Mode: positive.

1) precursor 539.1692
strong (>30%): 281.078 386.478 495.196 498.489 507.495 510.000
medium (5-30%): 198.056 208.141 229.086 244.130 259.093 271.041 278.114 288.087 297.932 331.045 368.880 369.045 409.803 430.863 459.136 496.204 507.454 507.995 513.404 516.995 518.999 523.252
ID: Composition C30H28NaO8+; not identified further. A better scan would help confirm this. Some main peaks are unassigned, so the spectrum may be mixed. Observed at 4.7 min.

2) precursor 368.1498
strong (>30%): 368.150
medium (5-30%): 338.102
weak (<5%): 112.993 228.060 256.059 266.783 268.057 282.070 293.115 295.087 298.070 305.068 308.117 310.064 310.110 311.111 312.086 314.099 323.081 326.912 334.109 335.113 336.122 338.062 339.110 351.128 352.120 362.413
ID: Best ion formula, uncertain: C21H22NO5+. Observed at 7.7 min.

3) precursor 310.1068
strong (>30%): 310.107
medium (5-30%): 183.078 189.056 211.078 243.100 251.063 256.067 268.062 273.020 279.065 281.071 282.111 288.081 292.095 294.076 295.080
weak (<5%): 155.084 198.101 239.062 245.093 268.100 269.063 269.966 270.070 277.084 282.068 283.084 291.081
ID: Best ion formula, uncertain: C18H16NO4+. Observed at 6.1 min.

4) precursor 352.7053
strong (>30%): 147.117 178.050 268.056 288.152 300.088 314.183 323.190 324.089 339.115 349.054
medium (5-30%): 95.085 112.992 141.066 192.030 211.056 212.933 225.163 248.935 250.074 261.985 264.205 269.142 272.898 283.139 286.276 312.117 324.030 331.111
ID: Small ions: 147.117 C11H15+, 95.085 C7H11+. Observed at 7.3 min.

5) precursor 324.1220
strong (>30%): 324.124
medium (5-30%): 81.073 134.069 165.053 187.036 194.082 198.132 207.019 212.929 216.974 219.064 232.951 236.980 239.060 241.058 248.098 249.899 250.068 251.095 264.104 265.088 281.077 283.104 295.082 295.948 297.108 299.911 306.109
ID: Best ion formula, uncertain: C19H18NO4+. Observed at 4.0 min.

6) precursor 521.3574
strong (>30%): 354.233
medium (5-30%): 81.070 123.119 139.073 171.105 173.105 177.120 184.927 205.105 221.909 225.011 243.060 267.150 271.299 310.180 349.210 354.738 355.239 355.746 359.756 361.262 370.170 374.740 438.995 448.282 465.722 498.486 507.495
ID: Small ions: 81.070 C6H9+. Observed at 9.8 min.

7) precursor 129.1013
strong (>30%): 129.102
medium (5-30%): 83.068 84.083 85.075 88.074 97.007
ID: Best ion formula, uncertain: C6H13N2O+. A better scan would help confirm this. Observed at 14.1 min.

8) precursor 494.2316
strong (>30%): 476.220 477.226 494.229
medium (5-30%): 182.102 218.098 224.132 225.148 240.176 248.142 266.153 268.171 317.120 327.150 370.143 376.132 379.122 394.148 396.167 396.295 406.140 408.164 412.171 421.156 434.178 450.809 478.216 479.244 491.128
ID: Ranked ion formulas (unconfirmed): C24H36N3O6S+ (score 0.24, explains 92%). Mass differences fit H2O to 476.220. Observed at 7.6 min.

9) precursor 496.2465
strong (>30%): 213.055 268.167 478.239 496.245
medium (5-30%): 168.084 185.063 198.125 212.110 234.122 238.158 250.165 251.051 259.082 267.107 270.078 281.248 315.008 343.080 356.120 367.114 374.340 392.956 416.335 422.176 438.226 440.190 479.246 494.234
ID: Ranked ion formulas (unconfirmed): C24H38N3O6S+ (score 0.17, explains 87%). Observed at 7.3 min.

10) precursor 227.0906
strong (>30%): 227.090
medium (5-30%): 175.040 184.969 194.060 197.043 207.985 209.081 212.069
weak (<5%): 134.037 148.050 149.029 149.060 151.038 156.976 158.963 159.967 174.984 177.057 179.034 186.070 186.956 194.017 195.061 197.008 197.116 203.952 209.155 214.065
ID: Best ion formula, uncertain: C11H15O5+. Observed at 4.1 min.

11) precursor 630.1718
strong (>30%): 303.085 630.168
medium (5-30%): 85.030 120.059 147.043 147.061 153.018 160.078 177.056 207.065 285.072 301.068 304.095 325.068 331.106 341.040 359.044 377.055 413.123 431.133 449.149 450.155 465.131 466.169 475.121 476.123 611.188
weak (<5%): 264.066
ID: Ranked ion formulas (unconfirmed): C26H32NO17+ (score 0.11, explains 88%). Small ions: 85.030 C4H5O2+. Observed at 2.8 min.

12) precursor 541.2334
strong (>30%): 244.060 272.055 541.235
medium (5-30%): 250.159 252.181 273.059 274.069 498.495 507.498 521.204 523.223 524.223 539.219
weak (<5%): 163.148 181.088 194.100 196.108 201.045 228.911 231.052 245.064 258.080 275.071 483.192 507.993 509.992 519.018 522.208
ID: Ranked ion formulas (unconfirmed): C32H33N2O6+ (score 0.54, explains 78%). The first would be C32H32N2O6 as [M+H]+. Mass differences fit H2O to 523.223. Observed at 8.0 min.

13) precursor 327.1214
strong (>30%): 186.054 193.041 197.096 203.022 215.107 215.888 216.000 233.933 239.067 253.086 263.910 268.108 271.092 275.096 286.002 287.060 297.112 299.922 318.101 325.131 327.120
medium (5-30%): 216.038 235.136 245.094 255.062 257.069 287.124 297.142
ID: Composition C17H20NaO5+; not identified further. This ion alone may not settle the call. Observed at 5.2 min.

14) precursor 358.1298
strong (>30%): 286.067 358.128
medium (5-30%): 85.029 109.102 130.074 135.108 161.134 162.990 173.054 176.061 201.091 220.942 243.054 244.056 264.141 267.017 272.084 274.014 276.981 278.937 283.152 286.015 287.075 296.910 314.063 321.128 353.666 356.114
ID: Small ions: 173.054 C6H9N2O4+, 109.102 C8H13+, 85.029 C4H5O2+. Observed at 4.4 min.

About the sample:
Species: Citrus sinensis
Instrument: maXis 4G
Study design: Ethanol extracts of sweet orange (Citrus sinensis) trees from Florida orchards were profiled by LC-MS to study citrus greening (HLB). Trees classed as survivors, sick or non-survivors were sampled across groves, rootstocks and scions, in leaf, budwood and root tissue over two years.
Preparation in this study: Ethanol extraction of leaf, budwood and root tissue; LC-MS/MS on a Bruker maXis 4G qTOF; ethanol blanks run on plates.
Setting: orchard grove
Genotype: rootstock Swingle
Extract: ethanol
Health: Survivor
Disease rating: 1
Material: Roots
Strain: Hamlin scion
Dataset: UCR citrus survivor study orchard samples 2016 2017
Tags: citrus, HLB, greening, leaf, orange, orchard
